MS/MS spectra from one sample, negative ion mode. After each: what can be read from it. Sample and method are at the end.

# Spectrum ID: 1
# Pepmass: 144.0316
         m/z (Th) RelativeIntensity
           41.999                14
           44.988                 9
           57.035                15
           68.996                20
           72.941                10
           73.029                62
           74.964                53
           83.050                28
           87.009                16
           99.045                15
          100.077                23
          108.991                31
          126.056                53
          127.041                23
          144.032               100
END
Best ion formula, uncertain: C6H2N5-. The call may need more than this one scan. The spectrum may be mixed. tR 9.0 min. Energy setting: 30.

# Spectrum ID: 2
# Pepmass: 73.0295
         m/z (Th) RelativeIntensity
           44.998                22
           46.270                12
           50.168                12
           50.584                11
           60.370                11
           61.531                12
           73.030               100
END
Composition C3H5O2-; not identified further. Possibly formed in the source. The spectrum may be mixed. tR 9.0 min. Energy setting: 30.

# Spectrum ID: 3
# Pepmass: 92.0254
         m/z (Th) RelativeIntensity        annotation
           50.004                50            C3N-
           61.042                 8
           65.014                60          C3HN2-
           66.010                53
           69.978                 7
           74.991               100
           75.990                10
           92.026                55 C4H2N3- precursor
END
Ion C4H2N3-, likely [M-H]- of C4H3N3; structure open. tR 9.0 min. Energy setting: 30.

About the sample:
Mass spectrometer: Thermo Orbitrap Exploris 120
Preparation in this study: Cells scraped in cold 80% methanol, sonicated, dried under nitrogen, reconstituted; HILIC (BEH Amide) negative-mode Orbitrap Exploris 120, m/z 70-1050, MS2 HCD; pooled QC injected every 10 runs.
Run type: pooled QC
Sample: chromatography: HILIC; ACQUITY UPLC BEH Amide (150 x 2.1 mm, 1.7 μm); material: Tumor cells
Data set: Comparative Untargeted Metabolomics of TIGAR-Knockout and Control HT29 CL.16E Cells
